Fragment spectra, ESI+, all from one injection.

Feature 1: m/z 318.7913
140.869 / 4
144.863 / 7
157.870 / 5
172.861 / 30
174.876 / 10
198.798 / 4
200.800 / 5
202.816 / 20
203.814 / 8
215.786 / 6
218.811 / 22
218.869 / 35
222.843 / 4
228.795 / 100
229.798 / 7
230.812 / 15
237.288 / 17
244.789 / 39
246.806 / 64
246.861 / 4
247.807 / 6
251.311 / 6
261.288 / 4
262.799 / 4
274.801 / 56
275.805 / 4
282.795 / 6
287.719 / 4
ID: Likely inorganic or metal-containing ion.

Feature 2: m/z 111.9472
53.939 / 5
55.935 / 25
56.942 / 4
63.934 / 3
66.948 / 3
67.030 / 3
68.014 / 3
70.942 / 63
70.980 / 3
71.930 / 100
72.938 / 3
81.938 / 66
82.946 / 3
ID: Likely inorganic or metal-containing ion.

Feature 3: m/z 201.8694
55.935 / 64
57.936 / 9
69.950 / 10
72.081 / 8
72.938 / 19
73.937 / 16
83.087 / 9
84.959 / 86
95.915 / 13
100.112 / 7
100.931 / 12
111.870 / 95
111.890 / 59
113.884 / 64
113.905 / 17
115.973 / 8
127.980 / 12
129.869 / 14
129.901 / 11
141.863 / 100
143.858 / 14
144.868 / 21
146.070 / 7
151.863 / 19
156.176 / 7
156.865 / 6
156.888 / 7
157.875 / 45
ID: Likely inorganic or metal-containing ion.

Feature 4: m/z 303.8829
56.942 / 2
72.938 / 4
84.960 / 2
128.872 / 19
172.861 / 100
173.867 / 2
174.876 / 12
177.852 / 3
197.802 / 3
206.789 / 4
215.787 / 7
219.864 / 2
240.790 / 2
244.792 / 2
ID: Likely inorganic or metal-containing ion.

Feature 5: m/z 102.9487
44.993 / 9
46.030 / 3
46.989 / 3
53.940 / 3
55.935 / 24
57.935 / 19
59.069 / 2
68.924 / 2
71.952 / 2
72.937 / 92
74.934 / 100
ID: Likely inorganic or metal-containing ion.

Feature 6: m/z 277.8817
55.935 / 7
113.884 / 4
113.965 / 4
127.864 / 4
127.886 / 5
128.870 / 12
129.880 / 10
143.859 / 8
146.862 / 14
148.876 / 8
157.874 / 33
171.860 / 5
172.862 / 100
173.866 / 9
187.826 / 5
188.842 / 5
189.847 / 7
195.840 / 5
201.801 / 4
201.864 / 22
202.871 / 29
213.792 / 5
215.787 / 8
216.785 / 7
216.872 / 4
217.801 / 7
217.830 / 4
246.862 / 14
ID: Likely inorganic or metal-containing ion.

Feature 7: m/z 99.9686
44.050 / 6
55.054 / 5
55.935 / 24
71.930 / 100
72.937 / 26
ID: Likely inorganic or metal-containing ion.

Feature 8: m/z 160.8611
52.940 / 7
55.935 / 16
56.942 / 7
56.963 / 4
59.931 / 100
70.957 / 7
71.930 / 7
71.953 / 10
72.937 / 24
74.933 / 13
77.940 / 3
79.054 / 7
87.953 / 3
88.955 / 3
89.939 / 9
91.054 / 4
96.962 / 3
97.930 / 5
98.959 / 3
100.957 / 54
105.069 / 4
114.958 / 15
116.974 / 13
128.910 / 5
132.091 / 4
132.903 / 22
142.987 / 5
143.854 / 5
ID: Likely inorganic or metal-containing ion.

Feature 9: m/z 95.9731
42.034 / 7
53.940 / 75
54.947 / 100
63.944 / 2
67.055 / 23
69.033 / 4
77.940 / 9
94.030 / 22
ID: Likely inorganic or metal-containing ion. This scan alone may not settle the call.

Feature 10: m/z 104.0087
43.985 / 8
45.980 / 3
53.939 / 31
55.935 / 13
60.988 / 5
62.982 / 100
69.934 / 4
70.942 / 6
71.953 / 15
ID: Likely inorganic or metal-containing ion.

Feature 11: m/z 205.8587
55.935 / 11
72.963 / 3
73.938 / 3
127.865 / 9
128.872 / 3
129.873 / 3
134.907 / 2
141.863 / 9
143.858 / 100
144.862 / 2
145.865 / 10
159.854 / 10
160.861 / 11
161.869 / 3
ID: Likely inorganic or metal-containing ion.

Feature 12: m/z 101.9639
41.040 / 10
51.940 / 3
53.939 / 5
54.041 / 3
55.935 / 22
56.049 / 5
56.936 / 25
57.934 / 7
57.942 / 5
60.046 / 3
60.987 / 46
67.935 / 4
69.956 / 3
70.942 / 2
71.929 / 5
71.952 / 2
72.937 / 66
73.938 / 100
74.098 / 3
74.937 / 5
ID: Likely inorganic or metal-containing ion.

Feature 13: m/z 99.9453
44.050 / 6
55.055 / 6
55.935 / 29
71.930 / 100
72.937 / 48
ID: Likely inorganic or metal-containing ion.

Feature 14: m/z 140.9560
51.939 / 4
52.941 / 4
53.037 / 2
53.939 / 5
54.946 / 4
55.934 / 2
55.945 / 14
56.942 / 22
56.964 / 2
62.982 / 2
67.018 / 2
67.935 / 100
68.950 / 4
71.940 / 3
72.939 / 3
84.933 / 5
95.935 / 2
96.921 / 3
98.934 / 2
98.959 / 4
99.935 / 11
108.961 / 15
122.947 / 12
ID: Likely inorganic or metal-containing ion.

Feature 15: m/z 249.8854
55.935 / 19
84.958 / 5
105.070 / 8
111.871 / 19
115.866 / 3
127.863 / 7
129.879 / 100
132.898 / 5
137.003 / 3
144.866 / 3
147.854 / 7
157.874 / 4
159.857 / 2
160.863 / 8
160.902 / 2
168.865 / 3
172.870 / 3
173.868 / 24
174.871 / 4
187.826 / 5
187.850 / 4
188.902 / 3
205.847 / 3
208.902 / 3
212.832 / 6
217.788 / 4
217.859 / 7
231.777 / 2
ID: Likely inorganic or metal-containing ion.

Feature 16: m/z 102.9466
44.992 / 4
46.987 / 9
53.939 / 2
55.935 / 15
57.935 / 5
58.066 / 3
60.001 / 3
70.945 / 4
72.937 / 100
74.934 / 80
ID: Likely inorganic or metal-containing ion.

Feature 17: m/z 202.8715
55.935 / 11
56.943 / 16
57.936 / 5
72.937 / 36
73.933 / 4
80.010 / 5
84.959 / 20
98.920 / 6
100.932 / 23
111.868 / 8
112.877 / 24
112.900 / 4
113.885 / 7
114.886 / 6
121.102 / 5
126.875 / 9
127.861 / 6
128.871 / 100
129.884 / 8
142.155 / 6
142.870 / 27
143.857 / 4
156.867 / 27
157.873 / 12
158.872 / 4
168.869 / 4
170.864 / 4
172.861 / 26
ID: Likely inorganic or metal-containing ion.

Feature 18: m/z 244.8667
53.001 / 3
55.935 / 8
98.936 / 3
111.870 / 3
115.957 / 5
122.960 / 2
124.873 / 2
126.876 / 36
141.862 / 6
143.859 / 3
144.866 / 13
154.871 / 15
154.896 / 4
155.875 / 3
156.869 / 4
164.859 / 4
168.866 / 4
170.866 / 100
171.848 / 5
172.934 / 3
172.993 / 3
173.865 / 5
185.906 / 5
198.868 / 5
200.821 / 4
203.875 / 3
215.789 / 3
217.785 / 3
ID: Likely inorganic or metal-containing ion.

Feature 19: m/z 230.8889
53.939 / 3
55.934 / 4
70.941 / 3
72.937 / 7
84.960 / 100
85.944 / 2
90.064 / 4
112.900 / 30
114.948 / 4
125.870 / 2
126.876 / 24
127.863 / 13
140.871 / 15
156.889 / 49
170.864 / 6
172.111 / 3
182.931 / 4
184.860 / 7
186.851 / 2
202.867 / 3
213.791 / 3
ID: Likely inorganic or metal-containing ion.

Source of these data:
Organism: Homo sapiens
Mass spectrometer: 6545 Q-TOF LC/MS
Study: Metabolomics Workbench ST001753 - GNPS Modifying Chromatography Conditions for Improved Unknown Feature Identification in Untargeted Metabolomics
